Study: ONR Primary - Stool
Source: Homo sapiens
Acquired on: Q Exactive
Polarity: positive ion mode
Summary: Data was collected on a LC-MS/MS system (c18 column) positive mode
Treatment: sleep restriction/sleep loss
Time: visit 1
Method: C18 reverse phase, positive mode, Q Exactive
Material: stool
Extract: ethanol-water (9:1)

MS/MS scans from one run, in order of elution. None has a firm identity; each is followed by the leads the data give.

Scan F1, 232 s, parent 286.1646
TRACE (0-4%)	212.130	91.054	120.081	79.054	150.091	134.060	215.081
MINOR (4-15%)	286.163 [precursor]	194.117 [C11H16NO2+ (C3H8O3 lost)]	124.076 [C7H10NO+]	59.050 [C3H7O+]	210.113 [C11H16NO3+ (C3H8O2 lost)]	258.132	81.070 [C6H9+]	244.115	105.070 [C8H9+]	269.158	107.086 [C8H11+]	95.086 [C7H11+]	67.055 [C5H7+]	208.097 [C11H14NO3+ (C3H10O2 lost)]	138.055 [C7H8NO2+]
MAJOR (15-50%)	148.076 [C9H10NO+]	240.123 [C12H18NO4+ (C2H6O lost)]	136.076 [C8H10NO+]	243.113	176.070	257.128	152.070 [C8H10NO2+]	238.143 [C13H20NO3+ (CH4O2 lost)]
DOMINANT (50-100%)	164.071	268.154 [C14H22NO4+ (H2O lost)]	222.113 [C12H16NO3+ (C2H8O2 lost)]	166.086 [C9H12NO2+]	180.102 [C10H14NO2+]	194.081
Result: C14H24NO5+; most likely C14H23NO5 as [M+H]+. No structure assigned.

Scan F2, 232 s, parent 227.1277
TRACE (0-4%)	69.034	121.065	171.116	84.081
MINOR (4-15%)	79.054 [C6H7+]	135.117 [C10H15+ (C2H4O4 lost)]	83.086 [C6H11+]	93.070 [C7H9+]	109.101 [C8H13+]	171.102 [C9H15O3+ (C3H4O lost)]	180.066	180.139	81.070 [C6H9+]	145.101 [C11H13+ (CH6O4 lost)]	135.080 [C9H11O+ (C3H8O3 lost)]	180.102	95.086 [C7H11+]	83.049 [C5H7O+]	157.101	181.122 [C11H17O2+ (CH2O2 lost)]	209.117 [C12H17O3+ (H2O lost)]	91.054 [C7H7+]	121.101 [C9H13+]
MAJOR (15-50%)	125.096 [C8H13O+]	97.101 [C7H13+]	138.055	209.100	107.086 [C8H11+]	189.112 [C9H17O4+ (C3H2 lost)]	67.055 [C5H7+]	55.055 [C4H7+]	163.112 [C11H15O+ (CH2O2 + H2O lost)]	167.090
DOMINANT (50-100%)	227.127 [precursor]	208.097	166.086
Result: Composition C12H19O4+; not identified further. A better scan would help confirm this.

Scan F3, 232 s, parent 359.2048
MINOR (4-15%)	67.055 [C5H7+]	327.123	93.070 [C7H9+]	157.086 [C8H13O3+]	230.121	115.075 [C6H11O2+]	199.133 [C11H19O3+]	253.086	74.060	153.055 [C8H9O3+]	95.086 [C7H11+]	217.107 [C10H17O5+]	73.065 [C4H9O+]	157.100 [C12H13+]	143.107 [C8H15O2+]	55.018 [C3H3O+]	95.049 [C6H7O+]	161.095	105.070 [C8H9+]	111.044 [C6H7O2+]
MAJOR (15-50%)	55.055 [C4H7+]	97.101 [C7H13+]	111.080 [C7H11O+]	125.096 [C8H13O+]	79.055 [C6H7+]	107.086 [C8H11+]	125.060 [C7H9O2+]	97.065 [C6H9O+]	175.097 [C8H15O4+]	161.081 [C7H13O4+]	231.123 [C11H19O5+]	129.091 [C7H13O2+]	81.070 [C6H9+]
DOMINANT (50-100%)	143.070 [C7H11O3+]	83.086 [C6H11+]	69.070 [C5H9+]
Result: Best ion formula, uncertain: C18H31O7+. A better scan would help confirm this.

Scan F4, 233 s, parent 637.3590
TRACE (0-4%)	348.208	271.109	592.319	271.144	180.102	255.113	178.087	108.081	285.160
MINOR (4-15%)	468.248 [C26H34N3O5+]	344.173 [C19H24N2O4+•]	394.214	301.154 [C17H21N2O3+]	438.202 [C24H28N3O5+]	335.199
MAJOR (15-50%)	467.240	343.166 [C19H23N2O4+]	591.318 [C33H43N4O6+ (C2H6O lost)]	299.139 [C17H19N2O3+]
DOMINANT (50-100%)	466.234 [C26H32N3O5+]
Result: Best ion formula, uncertain: C35H49N4O7+.

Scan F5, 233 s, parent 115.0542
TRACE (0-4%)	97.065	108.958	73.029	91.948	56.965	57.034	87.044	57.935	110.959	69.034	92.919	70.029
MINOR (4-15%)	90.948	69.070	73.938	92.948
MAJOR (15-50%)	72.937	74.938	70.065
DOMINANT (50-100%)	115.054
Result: No confident formula. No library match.

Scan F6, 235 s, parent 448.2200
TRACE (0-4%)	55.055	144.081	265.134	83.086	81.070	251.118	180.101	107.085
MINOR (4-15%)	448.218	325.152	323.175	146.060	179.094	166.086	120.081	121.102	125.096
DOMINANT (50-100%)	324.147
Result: Low-mass fragments fit 120.081 C8H10N+. Ranked ion formulas (unconfirmed): C24H31N3NaO4+ (score 0.10, explains 97%). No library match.

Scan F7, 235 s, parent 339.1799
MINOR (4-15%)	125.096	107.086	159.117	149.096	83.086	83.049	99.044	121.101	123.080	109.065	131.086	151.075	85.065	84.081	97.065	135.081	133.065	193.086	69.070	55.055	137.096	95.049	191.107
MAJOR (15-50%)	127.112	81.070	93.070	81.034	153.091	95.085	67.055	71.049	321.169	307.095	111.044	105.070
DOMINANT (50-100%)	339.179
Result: Mass differences fit H2O to 321.169, C6H12O6 to 159.117. Low-mass fragments fit 159.117 C12H15+, 149.096 C10H13O+, 137.096 C9H13O+, 135.081 C9H11O+, 131.086 C10H11+, 127.112 C8H15O+, 125.096 C8H13O+, 123.080 C8H11O+, 121.101 C9H13+, 111.044 C6H7O2+, 109.065 C7H9O+, 107.086 C8H11+, 105.070 C8H9+, 99.044 C5H7O2+, 97.065 C6H9O+, 95.085 C7H11+, 95.049 C6H7O+, 93.070 C7H9+, 85.065 C5H9O+, 84.081 C5H10N+, 83.086 C6H11+, 83.049 C5H7O+, 81.070 C6H9+, 81.034 C5H5O+, 71.049 C4H7O+, 69.070 C5H9+, 67.055 C5H7+, 55.055 C4H7+. No confident formula. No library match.

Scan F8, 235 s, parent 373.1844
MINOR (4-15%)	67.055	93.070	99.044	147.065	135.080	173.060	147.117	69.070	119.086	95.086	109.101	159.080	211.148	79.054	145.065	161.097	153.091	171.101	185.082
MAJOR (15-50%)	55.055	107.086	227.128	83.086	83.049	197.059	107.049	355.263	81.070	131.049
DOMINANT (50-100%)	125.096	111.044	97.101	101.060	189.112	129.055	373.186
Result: Mass differences fit C6H10O4 to 227.128. Ranked ion formulas (unconfirmed): C18H29O8+ (score 0.58, explains 96%). Under C18H29O8+: fragments: 227.128 C12H19O4+, 211.148 C16H19+, 197.059 C13H9O2+, 189.112 C9H17O4+, 185.082 C9H13O4+, 173.060 C11H9O2+, 171.101 C9H15O3+, 161.097 C11H13O+, 159.080 C11H11O+, 153.091 C9H13O2+, 147.117 C11H15+, 147.065 C6H11O4+, 145.065 C10H9O+, 135.080 C9H11O+, 131.049 C9H7O+, 129.055 C6H9O3+, 125.096 C8H13O+, 119.086 C9H11+, 111.044 C6H7O2+, 109.101 C8H13+, 107.086 C8H11+, 107.049 C7H7O+, 101.060 C5H9O2+, 99.044 C5H7O2+, 97.101 C7H13+, 95.086 C7H11+, 93.070 C7H9+, 83.086 C6H11+, 83.049 C5H7O+, 81.070 C6H9+, 79.054 C6H7+, 69.070 C5H9+, 67.055 C5H7+, 55.055 C4H7+. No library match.

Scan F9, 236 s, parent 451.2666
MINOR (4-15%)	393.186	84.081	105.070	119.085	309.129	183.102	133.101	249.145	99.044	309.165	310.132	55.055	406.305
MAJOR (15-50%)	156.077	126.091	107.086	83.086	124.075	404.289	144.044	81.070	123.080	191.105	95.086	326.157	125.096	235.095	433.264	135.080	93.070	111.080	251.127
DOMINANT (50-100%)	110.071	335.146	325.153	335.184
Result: Low-mass fragments fit 156.077 C6H10N3O2+, 135.080 C9H11O+, 133.101 C10H13+, 126.091 C7H12NO+, 125.096 C8H13O+, 124.075 C7H10NO+, 123.080 C8H11O+, 119.085 C9H11+, 111.080 C7H11O+, 110.071 C5H8N3+, 107.086 C8H11+, 105.070 C8H9+, 99.044 C5H7O2+, 95.086 C7H11+, 93.070 C7H9+, 84.081 C5H10N+, 83.086 C6H11+, 81.070 C6H9+, 55.055 C4H7+. No confident formula. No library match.

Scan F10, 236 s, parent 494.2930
MINOR (4-15%)	415.341	397.329
MAJOR (15-50%)	396.326 [C27H42NO+ (H2O4S lost)]	494.293 [precursor]
DOMINANT (50-100%)	414.337 [C27H44NO2+ (SO3 lost)]
Result: C27H44NO5S+; most likely C27H43NO5S as [M+H]+. No structure assigned.

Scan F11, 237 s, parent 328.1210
TRACE (0-4%)	167.107	55.055	83.086	189.112	111.081	95.049	101.060	137.096	328.124 [precursor]	137.060	97.065	291.161	149.096
MINOR (4-15%)	123.081 [C8H11O+]	244.064 [C10H14NO4S+ (C5H8O lost)]	57.070 [C4H9+]	125.096 [C8H13O+]	165.091 [C10H13O2+]	119.086 [C9H11+]	254.203	153.091 [C9H13O2+]	97.101 [C7H13+]	139.075 [C8H11O2+]	273.148	145.102 [C11H13+]	121.101 [C9H13+]	99.044 [C5H7O2+]	85.065 [C5H9O+]	129.110	107.085 [C8H11+]	95.086 [C7H11+]
MAJOR (15-50%)	227.037 [C10H11O4S+]	183.102 [C10H15O3+]	226.054 [C10H12NO3S+]	212.038 [C9H10NO3S+]
DOMINANT (50-100%)	128.107 [C7H14NO+]
Result: C15H22NO5S+; most likely C15H21NO5S as [M+H]+. No structure assigned.

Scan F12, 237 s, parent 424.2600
TRACE (0-4%)	107.086	109.065	226.147	135.081	256.132	247.086	223.135	239.155	123.081	99.044	281.163	135.117	119.086	95.085	183.102	285.159	229.157	147.117
MINOR (4-15%)	83.086 [C6H11+]	282.149 [C18H20NO2+]	55.055 [C4H7+]	300.178	267.122	298.167
MAJOR (15-50%)	218.118 [C13H16NO2+]	132.081 [C9H10N+]	126.091 [C7H12NO+]
DOMINANT (50-100%)	299.175 [C18H23N2O2+]	424.260 [precursor]
Result: Best ion formula, uncertain: C25H34N3O3+.

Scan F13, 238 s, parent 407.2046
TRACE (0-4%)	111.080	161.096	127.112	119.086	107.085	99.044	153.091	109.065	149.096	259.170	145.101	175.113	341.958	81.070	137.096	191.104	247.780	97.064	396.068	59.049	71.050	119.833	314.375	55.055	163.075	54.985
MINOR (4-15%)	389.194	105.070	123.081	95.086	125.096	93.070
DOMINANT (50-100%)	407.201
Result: Mass differences fit H2O to 389.194. Low-mass fragments fit 153.091 C9H13O2+, 149.096 C10H13O+, 145.101 C11H13+, 137.096 C9H13O+, 127.112 C8H15O+, 125.096 C8H13O+, 123.081 C8H11O+, 119.086 C9H11+, 111.080 C7H11O+, 109.065 C7H9O+, 107.085 C8H11+, 105.070 C8H9+, 99.044 C5H7O2+, 97.064 C6H9O+, 95.086 C7H11+, 93.070 C7H9+, 81.070 C6H9+, 71.050 C4H7O+, 59.049 C3H7O+, 55.055 C4H7+. Ranked ion formulas (unconfirmed): C20H32NaO7+ (score 0.13, explains 92%). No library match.

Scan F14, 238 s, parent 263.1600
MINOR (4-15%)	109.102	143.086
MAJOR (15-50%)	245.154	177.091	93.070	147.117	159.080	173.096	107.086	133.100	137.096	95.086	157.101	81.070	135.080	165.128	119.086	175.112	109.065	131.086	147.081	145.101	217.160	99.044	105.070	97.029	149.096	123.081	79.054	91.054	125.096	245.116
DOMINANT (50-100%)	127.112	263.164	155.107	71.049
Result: Low-mass fragments fit 165.128 C11H17O+, 155.107 C9H15O2+, 137.096 C9H13O+, 127.112 C8H15O+, 125.096 C8H13O+, 123.081 C8H11O+, 109.065 C7H9O+, 99.044 C5H7O2+, 97.029 C5H5O2+, 95.086 C7H11+, 93.070 C7H9+, 81.070 C6H9+, 79.054 C6H7+, 71.049 C4H7O+. Ranked ion formulas (unconfirmed): C11H23N2O5+ (score 0.17, explains 62%). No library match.

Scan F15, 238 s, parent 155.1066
TRACE (0-4%)	56.965	55.018
MINOR (4-15%)	109.065 [C7H9O+ (C2H6O lost)]	91.054 [C7H7+ (C2H8O2 lost)]	137.096 [C9H13O+ (H2O lost)]	140.047	119.085 [C9H11+ (2 H2O lost)]	85.065 [C5H9O+ (C4H6O lost)]	69.034 [C4H5O+ (C5H10O lost)]	123.044	111.080 [C7H11O+ (C2H4O lost)]	113.060 [C6H9O2+ (C3H6 lost)]	108.958	81.034 [C5H5O+ (C4H10O lost)]	57.034 [C3H5O+ (C6H10O lost)]
MAJOR (15-50%)	109.101 [C8H13+ (CH2O2 lost)]	71.086 [C5H11+ (C4H4O2 lost)]	127.112 [C8H15O+ (CO lost)]	85.029 [C4H5O2+ (C5H10 lost)]	95.049 [C6H7O+ (C3H8O lost)]	155.106 [precursor]	90.948	93.070 [C7H9+ (C2H6O2 lost)]	81.070 [C6H9+ (C3H6O2 lost)]	99.044 [C5H7O2+ (C4H8 lost)]	55.055 [C4H7+]	97.065 [C6H9O+ (C3H6O lost)]	99.080 [C6H11O+ (C3H4O lost)]	110.071	69.070 [C5H9+ (C4H6O2 lost)]
DOMINANT (50-100%)	113.964	95.086 [C7H11+ (C2H4O2 lost)]	72.937	71.049 [C4H7O+ (C5H8O lost)]	67.055 [C5H7+ (C4H8O2 lost)]	131.974
Result: Composition C9H15O2+; not identified further.
Possible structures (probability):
- 5-pentyl-3H-furan-2-one, CCCCCC1=CCC(=O)O1 as [M+H]+ (0.10)
- 4-oxononanoic acid, CCCCCC(=O)CCC(=O)O as [M+H-H2O]+ (0.06)
- something else (0.84)
